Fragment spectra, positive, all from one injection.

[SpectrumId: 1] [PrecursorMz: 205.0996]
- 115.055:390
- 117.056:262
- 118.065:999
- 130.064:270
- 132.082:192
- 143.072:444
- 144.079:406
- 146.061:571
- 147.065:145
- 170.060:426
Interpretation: [M+H]+ of C11H12N2O2, probably Tryptophan, NC(Cc1c[nH]c2ccccc12)C(=O)O. Likely class: Indoles and derivatives. (p = 0.71). RT = 106 s.
Chance of each structure for C11H12N2O2 [M+H]+: Tryptophan, NC(Cc1c[nH]c2ccccc12)C(=O)O 0.71; not listed 0.29
Annotated peaks: 115.055 C9H7+; 118.065 C8H8N+ (*c1c[nH]c2ccccc12); 130.064 C9H8N+ indolylmethyl (quinolinium); 132.082 C9H10N+ (*Cc1c[nH]c2ccccc12); 144.079 C10H10N+; 146.061 C9H8NO+; 170.060 C11H8NO+

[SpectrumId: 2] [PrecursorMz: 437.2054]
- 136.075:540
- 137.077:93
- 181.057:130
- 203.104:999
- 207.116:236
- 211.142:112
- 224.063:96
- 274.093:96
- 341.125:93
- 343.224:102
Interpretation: C20H29N4O7+; most likely C20H28N4O7 as [M+H]+. No structure assigned. Likely class: Polypeptides. A better scan would help confirm this. (p = 0.90). RT = 106 s.
Chance of each structure for C20H28N4O7 [M+H]+: CC(NC(=O)C(N)Cc1ccc(O)cc1)C(=O)N1CCCC1C(=O)NC(CO)C(=O)O (in silico) 0.08; CC(N)C(=O)NC(Cc1ccc(O)cc1)C(=O)N1CCCC1C(=O)NC(CO)C(=O)O (in silico) 0.05; not listed 0.87
Annotated peaks: 136.075 C8H10NO+; 207.116 C16H15+; 274.093 C11H16NO7+; 341.125 C17H17N4O4+

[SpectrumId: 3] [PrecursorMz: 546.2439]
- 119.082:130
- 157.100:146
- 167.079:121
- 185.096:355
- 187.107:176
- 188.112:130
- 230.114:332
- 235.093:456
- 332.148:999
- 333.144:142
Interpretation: C22H36N5O11+; most likely C22H35N5O11 as [M+H]+. No structure assigned. Likely class: Polypeptides. A better scan would help confirm this. (p = 0.91). RT = 108 s.
Chance of each structure for C22H35N5O11 [M+H]+: CC(C)C(NC(=O)C(N)CC(=O)O)C(=O)N1CCCC1C(=O)NC(CO)C(=O)NC(CCC(=O)O)C(=O)O (in silico) 0.19; not listed 0.81
Annotated peaks: 119.082 C4H11N2O2+; 157.100 C12H13+; 185.096 C13H13O+; 187.107 C8H15N2O3+; 188.112 C6H14N5O2+; 230.114 C9H16N3O4+; 235.093 C8H15N2O6+

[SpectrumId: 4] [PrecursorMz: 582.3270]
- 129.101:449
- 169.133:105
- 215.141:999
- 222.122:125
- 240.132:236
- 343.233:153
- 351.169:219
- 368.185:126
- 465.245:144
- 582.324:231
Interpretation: C26H44N7O8+; most likely C26H43N7O8 as [M+H]+. No structure assigned. A better scan would help confirm this. (p = 0.92). RT = 108 s.
Chance of each structure for C26H43N7O8 [M+H]+: CC(C)C(NC(=O)C1CCCN1C(=O)C(CCCCN)NC(=O)C(CCC(N)=O)NC(=O)C1CCC(=O)N1)C(=O)O (in silico) 0.15; not listed 0.85
Annotated peaks: 129.101 C6H13N2O+; 169.133 C9H17N2O+; 351.169 C16H23N4O5+; 582.324 precursor

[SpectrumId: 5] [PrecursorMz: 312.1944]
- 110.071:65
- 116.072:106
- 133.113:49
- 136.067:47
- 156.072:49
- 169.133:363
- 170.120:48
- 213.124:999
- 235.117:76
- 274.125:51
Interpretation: [M+H]+ of C15H25N3O4; a weak lead is Val-pro-pro, CC(C)C(N)C(=O)N1CCCC1C(=O)N1CCCC1C(=O)O or something close to it. (p = 0.51). RT = 110 s.
Chance of each structure for C15H25N3O4 [M+H]+: Val-pro-pro, CC(C)C(N)C(=O)N1CCCC1C(=O)N1CCCC1C(=O)O 0.51; not listed 0.49
Annotated peaks: 110.071 C5H8N3+; 116.072 C5H10NO2+; 169.133 C9H17N2O+; 213.124 C10H17N2O3+

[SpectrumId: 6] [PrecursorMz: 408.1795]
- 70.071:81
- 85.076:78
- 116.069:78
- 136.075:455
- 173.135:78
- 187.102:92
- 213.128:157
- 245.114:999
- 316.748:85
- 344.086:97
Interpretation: C19H26N3O7+; most likely C19H25N3O7 as [M+H]+. No structure assigned. A better scan would help confirm this. (p = 0.85). RT = 111 s.
Chance of each structure for C19H25N3O7 [M+H]+: Tyr-Pro-Glu, NC(Cc1ccc(O)cc1)C(=O)N1CCCC1C(=O)NC(CCC(=O)O)C(=O)O 0.17; not listed 0.83
Annotated peaks: 85.076 C4H9N2+; 116.069 C5H10NO2+; 136.075 C8H10NO+; 213.128 C15H17O+; 245.114 C10H17N2O5+

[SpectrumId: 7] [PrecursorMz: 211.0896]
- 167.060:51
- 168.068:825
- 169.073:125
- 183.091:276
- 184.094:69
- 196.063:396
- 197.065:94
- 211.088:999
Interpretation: [M+H]+ of C13H10N2O, probably Pyocyanin, C[n+]1c2ccccc2nc2c([O-])cccc21. Likely class: Diazanaphthalenes. (p = 0.90). RT = 112 s.
Chance of each structure for C13H10N2O [M+H]+: Pyocyanin, C[n+]1c2ccccc2nc2c([O-])cccc21 0.90; not listed 0.10
Annotated peaks: 167.060 C11H7N2+; 183.091 C12H11N2+; 211.088 precursor

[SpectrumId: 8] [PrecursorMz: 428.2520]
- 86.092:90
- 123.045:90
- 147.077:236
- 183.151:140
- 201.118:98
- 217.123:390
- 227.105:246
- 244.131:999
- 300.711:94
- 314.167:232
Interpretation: C19H34N5O6+; most likely C19H33N5O6 as [M+H]+. No structure assigned. A better scan would help confirm this. (p = 0.91). RT = 115 s.
Chance of each structure for C19H33N5O6 [M+H]+: CCC(C)C(NC(=O)C(C)N)C(=O)N1CCCC1C(=O)NC(CCC(N)=O)C(=O)O (in silico) 0.12; CC(C)CC(NC(=O)C(C)N)C(=O)N1CCCC1C(=O)NC(CCC(N)=O)C(=O)O (in silico) 0.08; not listed 0.80
Annotated peaks: 123.045 C7H7O2+; 147.077 C5H11N2O3+; 183.151 C10H19N2O+; 217.123 C14H17O2+; 244.131 C10H18N3O4+; 314.167 C14H24N3O5+

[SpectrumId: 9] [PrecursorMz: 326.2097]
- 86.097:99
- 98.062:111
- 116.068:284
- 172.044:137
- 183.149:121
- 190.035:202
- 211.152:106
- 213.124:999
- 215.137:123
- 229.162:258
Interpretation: Tentative composition C16H28N3O4+. (p = 0.58). RT = 120 s.
Chance of each structure for C16H27N3O4 [M+H]+: Ile-Pro-Pro, CCC(C)C(N)C(=O)N1CCCC1C(=O)N1CCCC1C(=O)O 0.39; Leu-Pro-Pro, CC(C)CC(N)C(=O)N1CCCC1C(=O)N1CCCC1C(=O)O 0.12; not listed 0.49
Annotated peaks: 86.097 C5H12N+; 98.062 C5H8NO+; 183.149 C10H19N2O+; 213.124 C10H17N2O3+; 215.137 C10H19N2O3+

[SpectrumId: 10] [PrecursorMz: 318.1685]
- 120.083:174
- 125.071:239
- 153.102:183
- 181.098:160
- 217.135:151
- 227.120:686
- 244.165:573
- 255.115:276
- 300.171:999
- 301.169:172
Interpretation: Tentative composition C18H24NO4+. A better scan would help confirm this. Much of the strong signal is not assigned to this ion. RT = 122 s

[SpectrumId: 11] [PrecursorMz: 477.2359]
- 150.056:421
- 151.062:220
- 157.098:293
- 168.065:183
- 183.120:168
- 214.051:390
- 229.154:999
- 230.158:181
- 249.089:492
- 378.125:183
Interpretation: C20H37N4O7S+; most likely C20H36N4O7S as [M+H]+. No structure assigned. A better scan would help confirm this. (p = 0.80). RT = 123 s.
Chance of each structure for C20H36N4O7S [M+H]+: CCC(C)C(NC(=O)C1CCCN1C(=O)C(CCS(C)=O)NC(=O)C(N)C(C)O)C(=O)O (in silico) 0.07; CC(C)CC(NC(=O)C1CCCN1C(=O)C(CCS(C)=O)NC(=O)C(N)C(C)O)C(=O)O (in silico) 0.03; not listed 0.90
Annotated peaks: 151.062 C6H7N4O+; 157.098 C7H13N2O2+; 168.065 C8H10NO3+; 183.120 C11H19S+; 229.154 C11H21N2O3+

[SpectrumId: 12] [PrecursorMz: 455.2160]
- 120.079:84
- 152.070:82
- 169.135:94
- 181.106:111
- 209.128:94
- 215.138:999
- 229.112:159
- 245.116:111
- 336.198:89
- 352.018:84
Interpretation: C20H31N4O8+; most likely C20H30N4O8 as [M+H]+. No structure assigned. A better scan would help confirm this. (p = 0.86). RT = 123 s.
Chance of each structure for C20H30N4O8 [M+H]+: CC(C)C(NC(=O)C1CCCN1C(=O)C(CCC(=O)O)NC(=O)C1CCC(=O)N1)C(=O)O (in silico) 0.13; not listed 0.87
Annotated peaks: 120.079 C8H10N+; 152.070 C8H10NO2+; 169.135 C9H17N2O+; 209.128 C11H17N2O2+; 215.138 C10H19N2O3+; 229.112 C5H17N4O6+; 245.116 C15H17O3+

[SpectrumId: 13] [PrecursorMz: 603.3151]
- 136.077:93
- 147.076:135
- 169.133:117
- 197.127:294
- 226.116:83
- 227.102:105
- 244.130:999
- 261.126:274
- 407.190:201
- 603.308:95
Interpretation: C29H43N6O8+; most likely C29H42N6O8 as [M+H]+. No structure assigned. (p = 0.74). RT = 123 s.
Chance of each structure for C29H42N6O8 [M+H]+: CC(C)C(N)C(=O)N1CCCC1C(=O)NC(Cc1ccc(O)cc1)C(=O)N1CCCC1C(=O)NC(CCC(N)=O)C(=O)O 0.39; CC(C)C(NC(=O)C1CCCN1)C(=O)NC(Cc1ccc(O)cc1)C(=O)NC(CCC(N)=O)C(=O)N1CCCC1C(=O)O (in silico) 0.05; not listed 0.56
Annotated peaks: 136.077 C8H10NO+; 147.076 C5H11N2O3+; 169.133 C9H17N2O+; 226.116 C5H16N5O5+; 244.130 C10H18N3O4+; 603.308 precursor

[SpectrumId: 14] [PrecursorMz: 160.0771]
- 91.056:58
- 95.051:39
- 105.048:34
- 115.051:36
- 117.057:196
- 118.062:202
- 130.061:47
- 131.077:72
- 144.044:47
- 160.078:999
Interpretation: Tentative composition C10H10NO+. A better scan would help confirm this. RT = 125 s

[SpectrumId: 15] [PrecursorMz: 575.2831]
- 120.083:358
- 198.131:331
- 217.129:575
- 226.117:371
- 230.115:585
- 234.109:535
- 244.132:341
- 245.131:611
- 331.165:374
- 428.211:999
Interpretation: [M+H]+ of C27H38N6O8; a weak lead is NC(=O)CCC(NC(=O)C1CCCN1C(=O)C1CCCN1C(=O)C(N)Cc1ccccc1)C(=O)NC(CO)C(=O)O or something close to it. Likely class: Polypeptides. A better scan would help confirm this. (p = 0.70). RT = 127 s.
Chance of each structure for C27H38N6O8 [M+H]+: NC(=O)CCC(NC(=O)C1CCCN1C(=O)C1CCCN1C(=O)C(N)Cc1ccccc1)C(=O)NC(CO)C(=O)O 0.70; not listed 0.30
Annotated peaks: 217.129 C8H17N4O3+; 230.115 C9H16N3O4+; 234.109 C8H16N3O5+

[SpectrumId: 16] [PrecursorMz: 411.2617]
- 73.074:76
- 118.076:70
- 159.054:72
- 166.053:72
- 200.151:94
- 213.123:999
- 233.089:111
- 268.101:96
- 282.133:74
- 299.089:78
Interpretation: [M+H]+ of C20H34N4O5; a weak lead is CC(C)C(N)C(=O)NC(C(=O)N1CCCC1C(=O)N1CCCC1C(=O)O)C(C)C or something close to it. A better scan would help confirm this. (p = 0.62). RT = 129 s.
Chance of each structure for C20H34N4O5 [M+H]+: CC(C)C(N)C(=O)NC(C(=O)N1CCCC1C(=O)N1CCCC1C(=O)O)C(C)C 0.62; not listed 0.38
Annotated peaks: 73.074 C3H9N2+; 159.054 C9H7N2O+; 213.123 C10H17N2O3+; 233.089 C7H13N4O5+; 282.133 C14H20NO5+

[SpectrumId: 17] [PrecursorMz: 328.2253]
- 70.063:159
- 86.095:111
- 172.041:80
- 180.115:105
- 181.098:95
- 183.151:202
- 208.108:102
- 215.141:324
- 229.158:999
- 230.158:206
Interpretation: [M+H]+ of C16H29N3O4; a weak lead is Ile-Pro-Val, CCC(C)C(N)C(=O)N1CCCC1C(=O)NC(C(=O)O)C(C)C or something close to it. (p = 0.52). RT = 131 s.
Chance of each structure for C16H29N3O4 [M+H]+: Diprotin B, CC(C)CC(NC(=O)C1CCCN1C(=O)C(N)C(C)C)C(=O)O 0.30; CCC(C)C(NC(=O)C1CCCN1C(=O)C(N)C(C)C)C(=O)O 0.30; Ile-Pro-Val, CCC(C)C(N)C(=O)N1CCCC1C(=O)NC(C(=O)O)C(C)C 0.06; not listed 0.34
Annotated peaks: 86.095 C5H12N+; 172.041 C10H6NO2+; 181.098 C9H13N2O2+; 183.151 C10H19N2O+

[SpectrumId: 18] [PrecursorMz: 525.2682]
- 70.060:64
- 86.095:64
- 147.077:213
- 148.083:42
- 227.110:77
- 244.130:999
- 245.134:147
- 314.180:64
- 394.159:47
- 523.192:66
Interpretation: C23H37N6O8+; most likely C23H36N6O8 as [M+H]+. No structure assigned. (p = 0.85). RT = 134 s.
Chance of each structure for C23H36N6O8 [M+H]+: CC(C)CC(NC(=O)CNC(=O)C1CCC(=O)N1)C(=O)N1CCCC1C(=O)NC(CCC(N)=O)C(=O)O (in silico) 0.06; CCC(C)C(NC(=O)CNC(=O)C1CCC(=O)N1)C(=O)N1CCCC1C(=O)NC(CCC(N)=O)C(=O)O (in silico) 0.04; not listed 0.90
Annotated peaks: 86.095 C5H12N+; 147.077 C5H11N2O3+; 394.159 C18H24N3O7+

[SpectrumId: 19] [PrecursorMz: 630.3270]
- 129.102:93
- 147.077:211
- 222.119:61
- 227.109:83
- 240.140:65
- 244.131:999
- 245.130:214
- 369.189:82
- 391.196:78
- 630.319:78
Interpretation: C30H44N7O8+; most likely C30H43N7O8 as [M+H]+. No structure assigned. A better scan would help confirm this. (p = 0.86). RT = 135 s.
Chance of each structure for C30H43N7O8 [M+H]+: NCCCCC(NC(=O)C1CCC(=O)N1)C(=O)NC(Cc1ccccc1)C(=O)N1CCCC1C(=O)NC(CCC(N)=O)C(=O)O (in silico) 0.15; not listed 0.85
Annotated peaks: 129.102 C6H13N2O+; 147.077 C5H11N2O3+; 222.119 C6H16N5O4+; 630.319 precursor

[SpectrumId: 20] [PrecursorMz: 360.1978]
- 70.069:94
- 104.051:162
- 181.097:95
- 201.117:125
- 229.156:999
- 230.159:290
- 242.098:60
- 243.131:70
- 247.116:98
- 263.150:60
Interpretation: C16H30N3O4S+; most likely C16H29N3O4S as [M+H]+. No structure assigned. A better scan would help confirm this. (p = 0.75). RT = 136 s.
Chance of each structure for C16H29N3O4S [M+H]+: Met-Pro-Leu, CSCCC(N)C(=O)N1CCCC1C(=O)NC(CC(C)C)C(=O)O 0.14; Met-Pro-Ile, CCC(C)C(NC(=O)C1CCCN1C(=O)C(N)CCSC)C(=O)O 0.12; not listed 0.74
Annotated peaks: 181.097 C9H13N2O2+; 229.156 C11H21N2O3+; 247.116 C15H19OS+

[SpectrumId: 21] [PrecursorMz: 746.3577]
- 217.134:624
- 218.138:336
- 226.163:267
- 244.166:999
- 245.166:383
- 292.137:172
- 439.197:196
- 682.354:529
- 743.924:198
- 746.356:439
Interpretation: Tentative composition C35H52N7O9S+. A better scan would help confirm this. (p = 0.65). RT = 140 s.
Chance of each structure for C35H51N7O9S [M+H]+: CS(=O)CCC(NC(=O)C1CCC(=O)N1)C(=O)N1CCCC1C(=O)NC(Cc1ccccc1)C(=O)N1CCCC1C(=O)NC(CCCCN)C(=O)O (in silico) 0.12; not listed 0.88
Annotated peaks: 217.134 C13H17N2O+; 244.166 C11H22N3O3+; 746.356 precursor

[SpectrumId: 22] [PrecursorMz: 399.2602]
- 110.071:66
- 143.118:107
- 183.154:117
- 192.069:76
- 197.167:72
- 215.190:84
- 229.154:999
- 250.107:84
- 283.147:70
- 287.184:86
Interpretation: C19H35N4O5+; most likely C19H34N4O5 as [M+H]+. No structure assigned. (p = 0.75). RT = 140 s.
Chance of each structure for C19H34N4O5 [M+H]+: CCC(C)C(NC(=O)C1CCCN1C(=O)C(NC(=O)C(C)N)C(C)C)C(=O)O 0.26; not listed 0.74
Annotated peaks: 110.071 C5H8N3+; 143.118 C7H15N2O+; 229.154 C11H21N2O3+

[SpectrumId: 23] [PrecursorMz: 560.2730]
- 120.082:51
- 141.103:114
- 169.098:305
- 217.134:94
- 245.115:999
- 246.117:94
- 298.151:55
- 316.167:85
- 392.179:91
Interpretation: Likely CC(N)C(=O)N1CCCC1C(=O)NC(Cc1ccccc1)C(=O)N1CCCC1C(=O)NC(CCC(=O)O)C(=O)O or a close isomer (C27H37N5O8, [M+H]+). (p = 0.76). RT = 140 s.
Chance of each structure for C27H37N5O8 [M+H]+: CC(N)C(=O)N1CCCC1C(=O)NC(Cc1ccccc1)C(=O)N1CCCC1C(=O)NC(CCC(=O)O)C(=O)O 0.76; not listed 0.24
Annotated peaks: 120.082 C8H10N+; 141.103 C7H13N2O+; 169.098 C8H13N2O2+; 217.134 C13H17N2O+

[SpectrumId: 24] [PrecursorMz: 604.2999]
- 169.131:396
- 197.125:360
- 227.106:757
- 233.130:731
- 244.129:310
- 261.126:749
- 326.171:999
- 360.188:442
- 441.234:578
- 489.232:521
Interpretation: C29H42N5O9+; most likely C29H41N5O9 as [M+H]+. No structure assigned. (p = 0.74). RT = 142 s.
Chance of each structure for C29H41N5O9 [M+H]+: beta-casochemotide-1, CC(C)C(NC(=O)C1CCCN1C(=O)C(N)Cc1ccc(O)cc1)C(=O)NC(CCC(=O)O)C(=O)N1CCCC1C(=O)O 0.39; not listed 0.61
Annotated peaks: 197.125 C5H17N4O4+; 227.106 C15H15O2+; 233.130 C13H17N2O2+; 244.129 C10H18N3O4+; 489.232 C24H33N4O7+

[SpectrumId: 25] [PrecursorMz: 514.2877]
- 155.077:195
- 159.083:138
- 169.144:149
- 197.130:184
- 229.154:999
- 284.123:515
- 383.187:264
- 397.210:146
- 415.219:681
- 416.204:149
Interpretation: C23H40N5O8+; most likely C23H39N5O8 as [M+H]+. No structure assigned. A better scan would help confirm this. (p = 0.76). RT = 142 s.
Annotated peaks: 169.144 C8H17N4+; 197.130 C10H17N2O2+; 229.154 C11H21N2O3+; 397.210 C18H29N4O6+; 415.219 C18H31N4O7+; 416.204 C18H30N3O8+

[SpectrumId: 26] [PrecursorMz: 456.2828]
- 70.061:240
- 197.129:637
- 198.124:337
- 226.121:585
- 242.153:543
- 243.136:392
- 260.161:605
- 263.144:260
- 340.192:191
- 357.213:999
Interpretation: C21H38N5O6+; most likely C21H37N5O6 as [M+H]+. No structure assigned. A better scan would help confirm this. (p = 0.72). RT = 144 s.
Chance of each structure for C21H37N5O6 [M+H]+: CC(C)CC(NC(=O)C(CCC(N)=O)NC(=O)C1CCCN1C(=O)C(N)C(C)C)C(=O)O (in silico) 0.11; CCC(C)C(NC(=O)C(CCC(N)=O)NC(=O)C1CCCN1C(=O)C(N)C(C)C)C(=O)O (in silico) 0.04; not listed 0.85
Annotated peaks: 197.129 C10H17N2O2+; 198.124 C9H16N3O2+; 260.161 C11H22N3O4+; 357.213 C16H29N4O5+

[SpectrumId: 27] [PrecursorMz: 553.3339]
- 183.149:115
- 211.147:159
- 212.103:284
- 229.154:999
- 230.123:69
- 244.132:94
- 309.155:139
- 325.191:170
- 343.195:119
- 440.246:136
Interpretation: C26H45N6O7+; most likely C26H44N6O7 as [M+H]+. No structure assigned. A better scan would help confirm this. (p = 0.79). RT = 146 s.
Chance of each structure for C26H44N6O7 [M+H]+: CC(C)CC(N)C(=O)N1CCCC1C(=O)NC(C(=O)N1CCCC1C(=O)NC(CCC(N)=O)C(=O)O)C(C)C 0.30; CCC(C)C(N)C(=O)N1CCCC1C(=O)NC(C(=O)N1CCCC1C(=O)NC(CCC(N)=O)C(=O)O)C(C)C (in silico) 0.04; not listed 0.66
Annotated peaks: 183.149 C10H19N2O+; 211.147 C16H19+; 212.103 C9H14N3O3+; 229.154 C11H21N2O3+; 230.123 C8H16N5O3+; 244.132 C15H18NO2+; 325.191 C15H25N4O4+; 440.246 C20H34N5O6+

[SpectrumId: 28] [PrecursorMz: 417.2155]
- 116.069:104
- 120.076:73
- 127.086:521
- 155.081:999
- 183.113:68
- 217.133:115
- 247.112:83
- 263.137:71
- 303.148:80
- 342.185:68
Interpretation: C21H29N4O5+; most likely C21H28N4O5 as [M+H]+. No structure assigned. A better scan would help confirm this. (p = 0.70). RT = 150 s.
Chance of each structure for C21H28N4O5 [M+H]+: NC(Cc1ccccc1)C(=O)N1CCCC1C(=O)NCC(=O)N1CCCC1C(=O)O 0.11; NCC(=O)N1CCCC1C(=O)NC(Cc1ccccc1)C(=O)N1CCCC1C(=O)O (in silico) 0.04; not listed 0.85
Annotated peaks: 120.076 C3H10N3O2+; 127.086 C6H11N2O+; 155.081 C7H11N2O2+; 183.113 C9H15N2O2+; 217.133 C13H17N2O+; 247.112 C18H15O+; 342.185 C19H24N3O3+

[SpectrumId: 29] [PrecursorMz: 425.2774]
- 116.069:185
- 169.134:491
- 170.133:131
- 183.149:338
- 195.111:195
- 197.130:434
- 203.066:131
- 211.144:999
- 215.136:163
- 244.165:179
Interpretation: C21H37N4O5+; most likely C21H36N4O5 as [M+H]+. No structure assigned. A better scan would help confirm this. (p = 0.90). RT = 150 s.
Chance of each structure for C21H36N4O5 [M+H]+: CC(C)CC(N)C(=O)N1CCCC1C(=O)NC(C(=O)N1CCCC1C(=O)O)C(C)C (in silico) 0.12; CCC(C)C(N)C(=O)N1CCCC1C(=O)NC(C(=O)N1CCCC1C(=O)O)C(C)C (in silico) 0.04; not listed 0.84
Annotated peaks: 169.134 C9H17N2O+; 183.149 C10H19N2O+; 195.111 C10H15N2O2+; 197.130 C10H17N2O2+; 203.066 C7H11N2O5+; 211.144 C11H19N2O2+; 244.165 C11H22N3O3+

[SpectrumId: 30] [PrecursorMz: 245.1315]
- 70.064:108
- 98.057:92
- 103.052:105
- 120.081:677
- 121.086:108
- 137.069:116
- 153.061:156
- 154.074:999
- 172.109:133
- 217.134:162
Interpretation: Likely cyclo(L-Phe-D-Pro), O=C1NC(Cc2ccccc2)C(=O)N2CCCC12 or a close isomer (C14H16N2O2, [M+H]+). (p = 0.81). RT = 152 s.
Chance of each structure for C14H16N2O2 [M+H]+: cyclo(L-Phe-D-Pro), O=C1NC(Cc2ccccc2)C(=O)N2CCCC12 0.81; not listed 0.19
Annotated peaks: 70.064 C4H8N+; 103.052 C8H7+; 120.081 C8H10N+; 137.069 C7H9N2O+; 217.134 C13H17N2O+

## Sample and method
Source: Pseudomonas aeruginosa
Acquired on: microTOF LC
Extract: ethyl acetate/methanol
Genotype: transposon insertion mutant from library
Strain: PA14
Study: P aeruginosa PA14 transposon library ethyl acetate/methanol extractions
